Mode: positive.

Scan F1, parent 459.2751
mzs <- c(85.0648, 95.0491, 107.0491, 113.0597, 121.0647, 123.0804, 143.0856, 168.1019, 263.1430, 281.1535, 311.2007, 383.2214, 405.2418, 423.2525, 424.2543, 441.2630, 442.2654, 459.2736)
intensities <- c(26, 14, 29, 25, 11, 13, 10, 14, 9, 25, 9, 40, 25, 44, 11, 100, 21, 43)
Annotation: Likely formula C27H38O6 ([M+H]+, ion C27H39O6+). Confidence 0.76. tR 267 s.
Peaks: 85.0648: C5H9O+; 95.0491: C6H7O+; 107.0491: C7H7O+; 113.0597: C6H9O2+; 121.0647: C8H9O+; 123.0804: C8H11O+; 143.0856: C11H11+; 281.1535: C19H21O2+; 311.2007: C21H27O2+; 383.2214: C24H31O4+; 405.2418: C27H33O3+; 423.2525: C27H35O4+; 441.2630: C27H37O5+; 459.2736: C27H39O6+ precursor

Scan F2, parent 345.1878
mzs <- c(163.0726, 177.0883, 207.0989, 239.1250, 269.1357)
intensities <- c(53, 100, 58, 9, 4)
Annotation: Ion formula probably C13H25N6O5+. This ion alone may not settle the call. Confidence 0.78. tR 262 s.
Peaks: 163.0726: C6H7N6+; 177.0883: C7H9N6+; 239.1250: C9H15N6O2+; 269.1357: C10H17N6O3+

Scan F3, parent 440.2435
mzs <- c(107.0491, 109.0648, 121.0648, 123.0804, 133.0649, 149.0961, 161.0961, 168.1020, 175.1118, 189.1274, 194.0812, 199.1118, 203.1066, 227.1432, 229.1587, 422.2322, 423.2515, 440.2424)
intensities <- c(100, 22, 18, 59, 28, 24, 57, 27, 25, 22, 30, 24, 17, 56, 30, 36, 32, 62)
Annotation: Ion formula probably C26H34NO5+. Confidence 0.70. tR 255 s.
Peaks: 107.0491: C7H7O+; 109.0648: C7H9O+; 121.0648: C8H9O+; 123.0804: C8H11O+; 133.0649: C9H9O+; 149.0961: C10H13O+; 161.0961: C11H13O+; 168.1020: C9H14NO2+; 175.1118: C12H15O+; 189.1274: C13H17O+; 194.0812: C10H12NO3+; 199.1118: C14H15O+; 203.1066: C13H15O2+; 227.1432: C16H19O+; 229.1587: C16H21O+; 422.2322: C26H32NO4+; 440.2424: C26H34NO5+ precursor

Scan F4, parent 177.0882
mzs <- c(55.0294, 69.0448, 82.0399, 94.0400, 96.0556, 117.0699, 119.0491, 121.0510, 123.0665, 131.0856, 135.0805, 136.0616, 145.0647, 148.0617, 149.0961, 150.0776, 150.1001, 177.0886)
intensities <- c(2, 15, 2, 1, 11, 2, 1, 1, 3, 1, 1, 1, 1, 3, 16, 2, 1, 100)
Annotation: Ion formula probably C7H9N6+. Confidence 0.81. tR 262 s.
Peaks: 55.0294: C2H3N2+; 69.0448: C3H5N2+; 82.0399: C3H4N3+; 94.0400: C4H4N3+; 96.0556: C4H6N3+; 121.0510: C5H5N4+; 123.0665: C5H7N4+; 136.0616: C5H6N5+; 148.0617: C6H6N5+; 150.0776: C6H8N5+; 177.0886: C7H9N6+ precursor

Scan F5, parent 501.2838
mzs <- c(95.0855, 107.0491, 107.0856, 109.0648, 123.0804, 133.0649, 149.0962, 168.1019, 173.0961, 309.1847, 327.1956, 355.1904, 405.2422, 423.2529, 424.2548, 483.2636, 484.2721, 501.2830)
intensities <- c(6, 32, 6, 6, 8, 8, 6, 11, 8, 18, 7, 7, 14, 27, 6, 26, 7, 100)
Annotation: Ion formula C29H41O7+; adduct and structure open. This scan alone may not settle the call. Confidence 0.93. tR 265 s.
Peaks: 95.0855: C7H11+; 107.0491: C7H7O+; 107.0856: C8H11+; 109.0648: C7H9O+; 123.0804: C8H11O+; 133.0649: C9H9O+; 149.0962: C10H13O+; 173.0961: C12H13O+; 309.1847: C21H25O2+; 327.1956: C21H27O3+; 355.1904: C22H27O4+; 405.2422: C27H33O3+; 423.2529: C27H35O4+; 501.2830: C29H41O7+ precursor

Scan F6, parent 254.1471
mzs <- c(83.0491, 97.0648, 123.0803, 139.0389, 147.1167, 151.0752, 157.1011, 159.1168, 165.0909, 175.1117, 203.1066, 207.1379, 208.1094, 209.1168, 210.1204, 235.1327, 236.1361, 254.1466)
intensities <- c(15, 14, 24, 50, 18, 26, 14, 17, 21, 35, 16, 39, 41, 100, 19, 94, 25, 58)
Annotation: Small ions: 97.0648 C6H9O+, 83.0491 C5H7O+. tR 259 s.

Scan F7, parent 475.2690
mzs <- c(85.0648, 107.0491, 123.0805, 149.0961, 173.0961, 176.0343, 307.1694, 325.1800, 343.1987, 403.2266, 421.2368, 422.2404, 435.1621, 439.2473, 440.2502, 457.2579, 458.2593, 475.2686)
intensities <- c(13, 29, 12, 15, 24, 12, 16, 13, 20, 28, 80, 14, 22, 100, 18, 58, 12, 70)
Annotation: Ion formula C27H39O7+; adduct and structure open. This scan alone may not settle the call. Confidence 0.91. tR 256 s.
Peaks: 85.0648: C5H9O+; 107.0491: C7H7O+; 123.0805: C8H11O+; 149.0961: C10H13O+; 173.0961: C12H13O+; 325.1800: C21H25O3+; 403.2266: C27H31O3+; 421.2368: C27H33O4+; 439.2473: C27H35O5+; 457.2579: C27H37O6+; 475.2686: C27H39O7+ precursor

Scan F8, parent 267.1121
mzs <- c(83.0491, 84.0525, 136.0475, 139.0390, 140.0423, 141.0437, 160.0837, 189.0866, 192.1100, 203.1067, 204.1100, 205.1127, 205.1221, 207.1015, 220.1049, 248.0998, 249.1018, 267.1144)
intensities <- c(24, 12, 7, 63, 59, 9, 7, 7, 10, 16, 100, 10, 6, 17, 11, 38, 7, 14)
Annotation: Small ions: 83.0491 C5H7O+. tR 258 s.

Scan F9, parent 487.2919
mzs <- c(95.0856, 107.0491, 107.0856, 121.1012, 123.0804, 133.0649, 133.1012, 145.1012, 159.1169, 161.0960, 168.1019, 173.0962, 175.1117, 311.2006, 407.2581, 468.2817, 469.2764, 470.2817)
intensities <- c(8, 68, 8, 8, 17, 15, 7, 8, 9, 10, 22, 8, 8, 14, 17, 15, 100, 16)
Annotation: Small ions: 159.1169 C12H15+, 145.1012 C11H13+, 123.0804 C8H11O+, 107.0856 C8H11+, 107.0491 C7H7O+, 95.0856 C7H11+. tR 254 s.

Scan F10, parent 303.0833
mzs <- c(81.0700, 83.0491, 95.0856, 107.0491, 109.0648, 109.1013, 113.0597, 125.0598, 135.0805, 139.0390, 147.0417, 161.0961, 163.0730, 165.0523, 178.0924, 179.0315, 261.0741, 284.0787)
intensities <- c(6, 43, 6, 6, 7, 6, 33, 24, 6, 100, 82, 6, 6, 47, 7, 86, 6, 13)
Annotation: Small ions: 139.0390 C7H7O3+, 135.0805 C9H11O+, 125.0598 C7H9O2+, 113.0597 C6H9O2+, 109.1013 C8H13+, 109.0648 C7H9O+, 107.0491 C7H7O+, 95.0856 C7H11+, 83.0491 C5H7O+, 81.0700 C6H9+. tR 263 s.

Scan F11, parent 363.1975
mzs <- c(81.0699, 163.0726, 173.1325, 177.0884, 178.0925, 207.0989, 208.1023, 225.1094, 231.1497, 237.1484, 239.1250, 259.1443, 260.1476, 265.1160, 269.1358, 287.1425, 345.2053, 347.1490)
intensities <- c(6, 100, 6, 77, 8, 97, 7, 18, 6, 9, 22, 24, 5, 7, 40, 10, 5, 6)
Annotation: Small ions: 173.1325 C13H17+, 81.0699 C6H9+. tR 263 s.

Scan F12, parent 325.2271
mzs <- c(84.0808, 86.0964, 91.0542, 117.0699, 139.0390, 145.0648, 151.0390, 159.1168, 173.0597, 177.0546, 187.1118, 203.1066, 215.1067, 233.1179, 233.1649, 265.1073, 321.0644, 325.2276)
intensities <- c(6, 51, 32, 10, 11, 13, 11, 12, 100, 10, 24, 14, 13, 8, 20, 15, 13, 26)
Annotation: Ion formula C21H29N2O+; adduct and structure open. tR 256 s.

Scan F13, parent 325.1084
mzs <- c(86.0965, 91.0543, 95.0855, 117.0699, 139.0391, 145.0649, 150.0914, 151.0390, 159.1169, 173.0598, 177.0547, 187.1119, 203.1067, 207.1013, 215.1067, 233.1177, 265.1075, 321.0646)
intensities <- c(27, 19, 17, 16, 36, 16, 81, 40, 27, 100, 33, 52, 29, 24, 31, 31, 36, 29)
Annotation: Probably not a sample metabolite as such: calcium adduct ion, CaC12H26O5Cl+. Confidence 0.51. tR 260 s.

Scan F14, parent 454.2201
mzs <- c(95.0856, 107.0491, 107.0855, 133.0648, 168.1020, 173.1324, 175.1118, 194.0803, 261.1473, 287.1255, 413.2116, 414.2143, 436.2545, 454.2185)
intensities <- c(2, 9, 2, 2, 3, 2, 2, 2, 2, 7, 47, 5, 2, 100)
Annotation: Ion formula probably C24H33NNaO6+. This scan alone may not settle the call. tR 262 s.

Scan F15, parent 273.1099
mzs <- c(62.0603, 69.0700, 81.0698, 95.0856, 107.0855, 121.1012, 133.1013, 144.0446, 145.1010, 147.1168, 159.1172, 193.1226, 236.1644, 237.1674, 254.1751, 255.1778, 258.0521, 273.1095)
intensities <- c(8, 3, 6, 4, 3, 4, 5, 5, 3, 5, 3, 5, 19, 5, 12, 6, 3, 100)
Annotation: Ion formula C14H18NaO4+; adduct and structure open. This ion alone may not settle the call. tR 269 s.

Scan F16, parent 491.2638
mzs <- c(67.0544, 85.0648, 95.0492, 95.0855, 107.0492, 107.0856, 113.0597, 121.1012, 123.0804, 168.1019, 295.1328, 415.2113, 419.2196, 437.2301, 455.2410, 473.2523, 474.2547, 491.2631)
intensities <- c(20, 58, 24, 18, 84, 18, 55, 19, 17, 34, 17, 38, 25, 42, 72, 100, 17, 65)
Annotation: Likely formula C27H38O8 ([M+H]+, ion C27H39O8+). Confidence 0.80. tR 264 s.
Peaks: 67.0544: C5H7+; 85.0648: C5H9O+; 95.0492: C6H7O+; 95.0855: C7H11+; 107.0492: C7H7O+; 107.0856: C8H11+; 113.0597: C6H9O2+; 123.0804: C8H11O+; 415.2113: C24H31O6+; 473.2523: C27H37O7+; 491.2631: C27H39O8+ precursor

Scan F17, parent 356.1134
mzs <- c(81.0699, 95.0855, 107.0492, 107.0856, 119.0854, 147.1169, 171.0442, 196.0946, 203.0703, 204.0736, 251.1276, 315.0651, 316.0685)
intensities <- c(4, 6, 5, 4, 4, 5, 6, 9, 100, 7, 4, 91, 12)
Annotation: Ion formula C19H18NO6+; adduct and structure open. Some main peaks are unassigned, so the spectrum may be mixed. tR 264 s.

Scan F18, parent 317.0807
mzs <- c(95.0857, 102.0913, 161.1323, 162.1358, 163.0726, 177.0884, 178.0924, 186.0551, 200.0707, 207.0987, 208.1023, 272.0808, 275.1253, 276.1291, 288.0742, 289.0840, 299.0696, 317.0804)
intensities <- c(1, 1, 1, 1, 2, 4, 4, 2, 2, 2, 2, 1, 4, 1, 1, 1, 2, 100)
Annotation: Ion formula probably C20H13O4+. This ion alone may not settle the call. tR 261 s.

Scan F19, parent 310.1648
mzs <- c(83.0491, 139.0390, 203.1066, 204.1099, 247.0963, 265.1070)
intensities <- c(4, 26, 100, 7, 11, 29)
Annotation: Likely formula C16H20O5 ([M+NH4]+, ion C16H24NO5+). Confidence 0.85. tR 265 s.
Peaks: 83.0491: C5H7O+; 139.0390: C7H7O3+; 203.1066: C13H15O2+; 247.0963: C14H15O4+; 265.1070: C14H17O5+

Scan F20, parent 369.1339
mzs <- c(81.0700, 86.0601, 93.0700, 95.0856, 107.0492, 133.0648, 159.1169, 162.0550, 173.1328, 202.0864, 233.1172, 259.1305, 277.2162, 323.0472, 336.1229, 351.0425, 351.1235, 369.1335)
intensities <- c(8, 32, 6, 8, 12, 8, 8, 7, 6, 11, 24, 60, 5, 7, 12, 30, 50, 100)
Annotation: Precursor loses H2O to 351.1235. Small ions: 173.1328 C13H17+, 159.1169 C12H15+, 107.0492 C7H7O+, 95.0856 C7H11+, 93.0700 C7H9+, 86.0601 C4H8NO+, 81.0700 C6H9+. tR 267 s.

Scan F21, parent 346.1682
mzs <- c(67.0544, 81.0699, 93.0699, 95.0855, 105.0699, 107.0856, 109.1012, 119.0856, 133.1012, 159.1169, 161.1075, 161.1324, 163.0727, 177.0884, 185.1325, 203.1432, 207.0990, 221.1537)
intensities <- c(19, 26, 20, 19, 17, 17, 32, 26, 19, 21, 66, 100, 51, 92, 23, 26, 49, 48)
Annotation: Small ions: 161.1324 C12H17+, 161.1075 C10H13N2+, 159.1169 C12H15+, 119.0856 C9H11+, 109.1012 C8H13+, 107.0856 C8H11+, 105.0699 C8H9+, 95.0855 C7H11+, 93.0699 C7H9+, 81.0699 C6H9+, 67.0544 C5H7+. tR 266 s.

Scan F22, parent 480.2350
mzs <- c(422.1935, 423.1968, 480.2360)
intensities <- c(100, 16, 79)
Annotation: Likely formula C26H35NO6 ([M+Na]+, ion C26H35NNaO6+). Confidence 0.87. tR 258 s.
Peaks: 422.1935: C23H29NNaO5+; 480.2360: C26H35NNaO6+ precursor

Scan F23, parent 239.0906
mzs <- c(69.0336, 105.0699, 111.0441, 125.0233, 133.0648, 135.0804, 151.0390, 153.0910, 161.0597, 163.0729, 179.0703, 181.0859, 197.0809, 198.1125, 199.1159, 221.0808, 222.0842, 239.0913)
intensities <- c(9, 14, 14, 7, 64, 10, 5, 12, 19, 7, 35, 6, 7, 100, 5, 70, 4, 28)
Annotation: Likely formula C12H14O5 ([M+H]+, ion C12H15O5+). This scan alone may not settle the call. Confidence 0.77. tR 259 s.
Peaks: 69.0336: C4H5O+; 105.0699: C8H9+; 111.0441: C6H7O2+; 125.0233: C6H5O3+; 133.0648: C9H9O+; 135.0804: C9H11O+; 151.0390: C8H7O3+; 153.0910: C9H13O2+; 161.0597: C10H9O2+; 179.0703: C10H11O3+; 181.0859: C10H13O3+; 197.0809: C10H13O4+; 221.0808: C12H13O4+; 239.0913: C12H15O5+ precursor

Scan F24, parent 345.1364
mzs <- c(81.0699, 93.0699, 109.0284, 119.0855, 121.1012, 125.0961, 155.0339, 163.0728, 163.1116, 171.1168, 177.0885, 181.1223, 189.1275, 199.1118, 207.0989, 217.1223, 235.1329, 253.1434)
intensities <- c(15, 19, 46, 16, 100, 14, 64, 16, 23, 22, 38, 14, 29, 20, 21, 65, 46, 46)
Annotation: Ion formula probably C16H25O6S+. This ion alone may not settle the call. Confidence 0.73. tR 270 s.
Peaks: 81.0699: C6H9+; 93.0699: C7H9+; 109.0284: C6H5O2+; 119.0855: C9H11+; 125.0961: C8H13O+; 155.0339: C7H7O4+; 163.1116: C11H15O+; 171.1168: C13H15+; 181.1223: C11H17O2+; 189.1275: C13H17O+; 199.1118: C14H15O+; 217.1223: C14H17O2+; 235.1329: C14H19O3+; 253.1434: C14H21O4+

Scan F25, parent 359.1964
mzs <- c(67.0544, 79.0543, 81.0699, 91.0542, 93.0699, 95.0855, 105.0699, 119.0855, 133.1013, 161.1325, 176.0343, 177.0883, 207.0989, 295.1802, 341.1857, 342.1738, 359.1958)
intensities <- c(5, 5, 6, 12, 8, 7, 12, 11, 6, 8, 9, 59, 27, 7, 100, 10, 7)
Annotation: Likely formula C20H26N2O4 ([M+H]+, ion C20H27N2O4+). Confidence 0.82. tR 259 s.
Peaks: 67.0544: C5H7+; 79.0543: C6H7+; 81.0699: C6H9+; 91.0542: C7H7+; 93.0699: C7H9+; 95.0855: C7H11+; 105.0699: C8H9+; 119.0855: C9H11+; 161.1325: C12H17+; 176.0343: C9H6NO3+; 295.1802: C19H23N2O+; 341.1857: C20H25N2O3+; 359.1958: C20H27N2O4+ precursor

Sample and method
Sample origin: Alternaria
Mass spectrometer: Q Exactive
Preparation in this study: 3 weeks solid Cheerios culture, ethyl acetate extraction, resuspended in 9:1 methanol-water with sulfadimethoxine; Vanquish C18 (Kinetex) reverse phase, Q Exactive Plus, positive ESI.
Extract: ethyl acetate
Material: fungal culture extract
Time: 3 weeks
Method: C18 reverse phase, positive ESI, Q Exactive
Data set: Chemical and Genetic Fungal Diversity
Accession: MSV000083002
